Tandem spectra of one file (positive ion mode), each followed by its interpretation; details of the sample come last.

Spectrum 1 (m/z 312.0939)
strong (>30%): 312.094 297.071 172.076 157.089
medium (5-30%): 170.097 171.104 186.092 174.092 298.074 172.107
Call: Formula candidates: C14H19ClN3OS+ 0.63. If right, neutral C14H18ClN3OS, [M+H]+. Assuming C14H19ClN3OS+: fragments: 186.092 C12H12NO+, 172.076 C11H10NO+. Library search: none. Observed at 792 s.

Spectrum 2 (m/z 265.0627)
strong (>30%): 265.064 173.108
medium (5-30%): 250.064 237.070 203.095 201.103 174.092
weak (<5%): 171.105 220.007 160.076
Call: Mass differences fit CO to 237.070, C2H7N to 220.007. Low-mass fragments fit 173.108 C11H13N2+. No formula scored well. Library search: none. Observed at 789 s.

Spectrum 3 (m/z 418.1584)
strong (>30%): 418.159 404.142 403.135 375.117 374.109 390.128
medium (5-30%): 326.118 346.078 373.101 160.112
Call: Mass differences fit C2H4 to 390.128, C2H7N to 373.101. Low-mass fragments fit 160.112 C11H14N+. No formula scored well. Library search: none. Observed at 784 s.

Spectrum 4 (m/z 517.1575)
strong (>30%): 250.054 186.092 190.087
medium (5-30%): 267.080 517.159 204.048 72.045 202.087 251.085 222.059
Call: Low-mass fragments fit 72.045 C3H6NO+. No formula scored well. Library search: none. Observed at 786 s.

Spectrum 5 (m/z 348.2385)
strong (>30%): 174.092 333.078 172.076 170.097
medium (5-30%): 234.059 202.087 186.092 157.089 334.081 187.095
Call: No formula scored well. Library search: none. Observed at 780 s.

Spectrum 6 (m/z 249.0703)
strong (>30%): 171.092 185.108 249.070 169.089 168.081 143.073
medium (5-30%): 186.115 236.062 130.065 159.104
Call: Best ion formula, uncertain: C12H13N2O2S+. Confidence 0.56. Observed at 791 s.
Assigned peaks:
- 130.065 = C9H8N+ (C3H5NO2S lost)
- 143.073 = C10H9N+•
- 168.081 = C12H10N+ (H3NO2S lost)
- 169.089 = C12H11N+•
- 185.108 = C12H13N2+ (O2S lost)
- 236.062 = C11H12N2O2S+•
- 249.070 = C12H13N2O2S+ precursor

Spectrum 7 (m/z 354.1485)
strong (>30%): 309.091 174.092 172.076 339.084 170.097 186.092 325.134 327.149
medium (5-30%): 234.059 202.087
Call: Mass differences fit C2H7N to 309.091. Formula candidates: C16H24N3O4S+ 0.11. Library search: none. Observed at 785 s.

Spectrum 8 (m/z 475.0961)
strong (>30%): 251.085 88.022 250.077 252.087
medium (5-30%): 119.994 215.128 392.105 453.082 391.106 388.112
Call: Best ion formula, uncertain: C25H19N2O6S+. Observed at 789 s.

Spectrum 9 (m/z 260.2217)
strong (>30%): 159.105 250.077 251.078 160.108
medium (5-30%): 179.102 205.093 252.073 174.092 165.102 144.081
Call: No formula scored well. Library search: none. Observed at 790 s.

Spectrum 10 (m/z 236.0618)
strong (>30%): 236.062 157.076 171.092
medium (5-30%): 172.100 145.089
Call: Low-mass fragments fit 157.076 C10H9N2+. No formula scored well. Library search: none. Observed at 786 s.

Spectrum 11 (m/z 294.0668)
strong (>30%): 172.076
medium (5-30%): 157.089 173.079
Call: No formula scored well. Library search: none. Observed at 789 s.

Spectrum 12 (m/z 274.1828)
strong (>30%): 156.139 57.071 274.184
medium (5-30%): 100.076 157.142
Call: Formula candidates: C14H28NO2S+ 0.82. If right, neutral C14H27NO2S, [M+H]+. Assuming C14H28NO2S+: fragment formulas: 156.139 C9H18NO+, 100.076 C5H10NO+, 57.071 C4H9+. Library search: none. Observed at 787 s.

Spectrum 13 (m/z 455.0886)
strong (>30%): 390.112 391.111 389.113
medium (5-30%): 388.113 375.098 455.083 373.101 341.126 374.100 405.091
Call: Formula candidates: C17H24KN2O8S+ 0.10. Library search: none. Observed at 793 s.

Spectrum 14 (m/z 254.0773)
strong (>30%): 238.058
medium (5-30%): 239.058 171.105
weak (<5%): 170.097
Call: Formula candidates: C13H17ClNS+ 0.36. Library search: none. Observed at 791 s.

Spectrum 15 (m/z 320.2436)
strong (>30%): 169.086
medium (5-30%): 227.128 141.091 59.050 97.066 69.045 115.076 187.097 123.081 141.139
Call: Best ion formula, uncertain: C16H34NO5+. Confidence 0.81. Observed at 788 s.
Assigned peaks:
- 59.050 = C3H7O+
- 97.066 = C6H9O+
- 115.076 = C6H11O2+
- 123.081 = C8H11O+ (C8H23NO4 lost)
- 141.091 = C8H13O2+ (C8H21NO3 lost)
- 169.086 = C9H13O3+ (C7H21NO2 lost)

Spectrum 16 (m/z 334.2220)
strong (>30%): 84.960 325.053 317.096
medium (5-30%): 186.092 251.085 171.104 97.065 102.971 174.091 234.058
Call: Low-mass fragments fit 97.065 C6H9O+. No formula scored well. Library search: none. Observed at 788 s.

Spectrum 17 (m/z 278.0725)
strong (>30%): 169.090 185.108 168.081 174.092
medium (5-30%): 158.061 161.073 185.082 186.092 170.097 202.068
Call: No formula scored well. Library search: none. Observed at 782 s.

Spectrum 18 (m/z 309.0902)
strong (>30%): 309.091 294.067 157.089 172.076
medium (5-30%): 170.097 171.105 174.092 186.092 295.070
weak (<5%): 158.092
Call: [M+H]+ of C14H16N2O4S; best candidate, uncertain: CN(C)c1cccc2c(S(=O)(=O)NCC(=O)O)cccc12. Class: Naphthalenes. Confidence 0.59. Observed at 791 s.
Ranked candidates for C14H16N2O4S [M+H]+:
- CN(C)c1cccc2c(S(=O)(=O)NCC(=O)O)cccc12 (0.59)
- none of these (0.41)
Assigned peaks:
- 157.089 = C11H11N+•
- 172.076 = C11H10NO+ (C3H7NO3S lost)
- 186.092 = C12H12NO+ (C2H5NO3S lost)
- 294.067 = C13H14N2O4S+•
- 309.091 = C14H17N2O4S+ precursor

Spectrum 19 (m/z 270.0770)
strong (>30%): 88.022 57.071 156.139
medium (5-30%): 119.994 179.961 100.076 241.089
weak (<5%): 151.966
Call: Composition C15H12NO4+; not identified further. A better scan would help confirm this. Observed at 790 s.

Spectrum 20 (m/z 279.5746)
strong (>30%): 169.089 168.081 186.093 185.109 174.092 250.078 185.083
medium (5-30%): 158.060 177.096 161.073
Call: No formula scored well. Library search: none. Observed at 792 s.

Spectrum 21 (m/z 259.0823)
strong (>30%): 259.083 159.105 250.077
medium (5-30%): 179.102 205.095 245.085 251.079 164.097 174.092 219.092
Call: No formula scored well. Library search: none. Observed at 788 s.

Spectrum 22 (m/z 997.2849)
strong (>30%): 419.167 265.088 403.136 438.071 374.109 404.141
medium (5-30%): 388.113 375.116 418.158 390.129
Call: No formula scored well. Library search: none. Observed at 779 s.

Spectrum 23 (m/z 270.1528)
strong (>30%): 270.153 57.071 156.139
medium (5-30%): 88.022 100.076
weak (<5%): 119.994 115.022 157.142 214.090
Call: Formula candidates: C14H24NO2S+ 0.89. If right, neutral C14H23NO2S, [M+H]+. Assuming C14H24NO2S+: fragments: 214.090 C10H16NO2S+, 156.139 C9H18NO+, 115.022 C5H7OS+, 100.076 C5H10NO+, 88.022 C3H6NS+, 57.071 C4H9+. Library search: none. Observed at 786 s.

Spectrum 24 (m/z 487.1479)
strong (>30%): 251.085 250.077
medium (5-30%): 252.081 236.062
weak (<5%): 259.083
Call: Formula candidates: C25H24N2NaO7+ 0.14. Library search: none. Observed at 785 s.

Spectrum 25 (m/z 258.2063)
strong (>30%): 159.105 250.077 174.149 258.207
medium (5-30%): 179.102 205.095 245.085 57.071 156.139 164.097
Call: Likely formula C14H27NO3 ([M+H]+, ion C14H28NO3+). Observed at 780 s.

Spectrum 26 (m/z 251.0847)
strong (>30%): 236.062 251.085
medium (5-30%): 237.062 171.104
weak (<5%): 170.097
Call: Likely Dansylamide, CN(C)c1cccc2c(S(N)(=O)=O)cccc12 (C12H14N2O2S, [M+H]+). Class: Naphthalenes. Confidence 0.78. Observed at 788 s.
Ranked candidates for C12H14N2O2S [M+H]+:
- Dansylamide, CN(C)c1cccc2c(S(N)(=O)=O)cccc12 (0.78)
- none of these (0.22)
Assigned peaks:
- 236.062 = C11H12N2O2S+•
- 251.085 = C12H15N2O2S+ precursor

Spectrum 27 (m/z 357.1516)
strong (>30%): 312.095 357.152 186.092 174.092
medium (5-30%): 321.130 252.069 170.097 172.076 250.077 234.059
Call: Mass differences fit C2H7N to 312.095. No formula scored well. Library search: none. Observed at 787 s.

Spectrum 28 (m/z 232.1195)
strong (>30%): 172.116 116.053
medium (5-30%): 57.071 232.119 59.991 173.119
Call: Best ion formula, uncertain: C11H22NS2+. Confidence 0.64. Observed at 791 s.
Ranked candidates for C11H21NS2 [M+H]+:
- ethenyl N,N-dibutylcarbamodithioate, C=CSC(=S)N(CCCC)CCCC (0.21)
- none of these (0.79)
Assigned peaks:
- 57.071 = C4H9+ (C7H13NS2 lost)
- 59.991 = CH2NS+ (C10H20S lost)
- 116.053 = C5H10NS+ (C6H12S lost)
- 172.116 = C9H18NS+ (C2H4S lost)
- 232.119 = C11H22NS2+ precursor

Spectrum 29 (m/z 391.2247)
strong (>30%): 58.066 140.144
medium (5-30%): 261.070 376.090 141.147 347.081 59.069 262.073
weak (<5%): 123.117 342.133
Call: Low-mass fragments fit 140.144 C9H18N+, 58.066 C3H8N+. No formula scored well. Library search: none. Observed at 789 s.

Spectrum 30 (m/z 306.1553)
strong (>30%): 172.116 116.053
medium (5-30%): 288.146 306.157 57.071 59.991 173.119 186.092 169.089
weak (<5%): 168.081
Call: Mass differences fit H2O to 288.146. Low-mass fragments fit 57.071 C4H9+. No formula scored well. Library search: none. Observed at 793 s.

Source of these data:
Source given for the study: environmental samples
Sample: material: fracking fluid; method: amino acid targeted analysis
Data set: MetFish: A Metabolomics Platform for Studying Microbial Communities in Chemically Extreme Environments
